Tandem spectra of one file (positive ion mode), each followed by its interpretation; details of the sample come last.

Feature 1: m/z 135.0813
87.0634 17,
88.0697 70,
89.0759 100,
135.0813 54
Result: Ion formula probably C9H11O+. A better scan would help confirm this. RT = 1.9 min

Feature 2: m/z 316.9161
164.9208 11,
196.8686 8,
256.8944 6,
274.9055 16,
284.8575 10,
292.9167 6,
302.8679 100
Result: Likely inorganic or metal-containing ion. Estimated probability 0.65. RT = 1.9 min

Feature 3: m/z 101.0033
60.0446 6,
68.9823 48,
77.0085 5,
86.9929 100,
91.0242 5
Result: Composition C2H6NaOS+; not identified further. Another ion of the same compound would help confirm this. Some main peaks are unassigned, so the spectrum may be mixed. RT = 1.8 min

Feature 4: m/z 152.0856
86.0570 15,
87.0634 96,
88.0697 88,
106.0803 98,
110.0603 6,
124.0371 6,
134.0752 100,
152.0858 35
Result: Neutral losses: H2O to 134.0752, CH2O2 to 106.0803, CH2O2 + H2O to 88.0697. RT = 2.0 min

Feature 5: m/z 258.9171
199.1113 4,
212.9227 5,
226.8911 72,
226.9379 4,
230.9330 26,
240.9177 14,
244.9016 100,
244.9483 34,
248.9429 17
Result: Likely inorganic or metal-containing ion. Estimated probability 0.80. RT = 1.9 min

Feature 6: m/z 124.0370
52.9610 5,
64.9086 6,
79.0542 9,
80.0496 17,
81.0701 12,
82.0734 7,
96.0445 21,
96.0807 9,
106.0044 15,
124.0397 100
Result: Unknown. RT = 1.9 min

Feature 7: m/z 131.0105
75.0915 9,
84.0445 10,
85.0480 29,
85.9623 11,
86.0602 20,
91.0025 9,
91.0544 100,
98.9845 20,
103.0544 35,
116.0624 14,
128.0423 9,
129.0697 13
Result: Neutral losses: CH4O to 98.9845. RT = 1.9 min

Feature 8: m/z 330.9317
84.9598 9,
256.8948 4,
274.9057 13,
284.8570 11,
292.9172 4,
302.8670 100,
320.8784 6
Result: Likely inorganic or metal-containing ion. Estimated probability 0.80. RT = 1.9 min

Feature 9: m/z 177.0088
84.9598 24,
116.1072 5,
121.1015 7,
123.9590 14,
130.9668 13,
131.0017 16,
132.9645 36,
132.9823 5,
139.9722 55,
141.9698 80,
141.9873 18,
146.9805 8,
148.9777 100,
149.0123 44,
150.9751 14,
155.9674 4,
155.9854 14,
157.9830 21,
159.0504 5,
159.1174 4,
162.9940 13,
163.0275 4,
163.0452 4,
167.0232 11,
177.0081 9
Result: Likely inorganic or metal-containing ion. Estimated probability 0.80. RT = 1.9 min

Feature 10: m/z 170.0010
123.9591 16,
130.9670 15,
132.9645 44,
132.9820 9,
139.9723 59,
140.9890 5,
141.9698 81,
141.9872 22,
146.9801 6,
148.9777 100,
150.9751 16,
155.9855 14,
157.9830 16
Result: Likely inorganic or metal-containing ion. Estimated probability 0.80. RT = 1.8 min

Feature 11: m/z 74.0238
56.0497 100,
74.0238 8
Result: Composition C2H4NO2+; not identified further. May be an in-source fragment. Some main peaks are unassigned, so the spectrum may be mixed. RT = 1.9 min

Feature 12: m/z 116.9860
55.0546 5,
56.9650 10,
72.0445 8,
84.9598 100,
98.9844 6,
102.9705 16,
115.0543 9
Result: Likely inorganic or metal-containing ion. A better scan would help confirm this. Estimated probability 0.78. RT = 1.9 min

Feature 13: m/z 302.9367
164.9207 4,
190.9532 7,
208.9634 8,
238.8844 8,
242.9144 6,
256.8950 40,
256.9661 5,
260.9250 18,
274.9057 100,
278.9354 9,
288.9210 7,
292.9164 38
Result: Likely inorganic or metal-containing ion. Estimated probability 0.80. RT = 1.8 min

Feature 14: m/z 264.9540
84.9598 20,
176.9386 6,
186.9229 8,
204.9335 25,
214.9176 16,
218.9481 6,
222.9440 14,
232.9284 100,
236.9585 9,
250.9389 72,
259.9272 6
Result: Likely inorganic or metal-containing ion. Estimated probability 0.80. RT = 1.8 min

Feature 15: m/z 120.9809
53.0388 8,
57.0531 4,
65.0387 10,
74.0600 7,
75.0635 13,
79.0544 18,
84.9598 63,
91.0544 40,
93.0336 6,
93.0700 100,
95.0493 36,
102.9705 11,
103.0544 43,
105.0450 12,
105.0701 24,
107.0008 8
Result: Likely inorganic or metal-containing ion. A better scan would help confirm this. Estimated probability 0.77. RT = 1.9 min

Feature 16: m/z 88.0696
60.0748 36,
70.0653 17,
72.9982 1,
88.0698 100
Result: Neutral losses: CO to 60.0748. RT = 1.9 min

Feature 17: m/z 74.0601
56.0498 100 [C3H6N+ (H2O lost)],
74.0601 21 [precursor]
Result: C3H8NO+; most likely C3H7NO as [M+H]+. No structure assigned. A better scan would help confirm this. Estimated probability 0.89. RT = 1.9 min.
Possible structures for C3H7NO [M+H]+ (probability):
- Aminoacetone, CC(=O)CN 37%
- Acetone oxime, CC(C)=NO 6%
- N-Methylacetamide, CNC(C)=O 3%
- 3-Aminopropanal, NCCC=O 3%
- something else 51%

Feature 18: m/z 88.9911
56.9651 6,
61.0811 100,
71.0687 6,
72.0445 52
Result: Likely inorganic or metal-containing ion. A better scan would help confirm this. Estimated probability 0.75. RT = 1.9 min

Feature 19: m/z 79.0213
61.0108 22 [C2H5S+ (H2O lost)],
62.0187 5,
63.9979 64,
79.0212 100 [precursor]
Result: C2H6OS, seen as [M+H]+; assigned to Dimethyl sulfoxide, C[S+](C)[O-]. Estimated probability 0.90. RT = 1.9 min.
Possible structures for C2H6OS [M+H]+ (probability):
- Dimethyl sulfoxide, C[S+](C)[O-] 90%
- something else 10%

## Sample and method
Mass spectrometer: Q Exactive HF
Preparation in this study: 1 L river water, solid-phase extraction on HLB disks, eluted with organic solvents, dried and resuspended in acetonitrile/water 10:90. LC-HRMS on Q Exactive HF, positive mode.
This injection: setting: river, Luxembourg monitoring; extract: solid-phase extraction (HLB disk), acetonitrile/water 10:90; material: river surface water; method: LC-HRMS Q Exactive HF, positive mode
Title: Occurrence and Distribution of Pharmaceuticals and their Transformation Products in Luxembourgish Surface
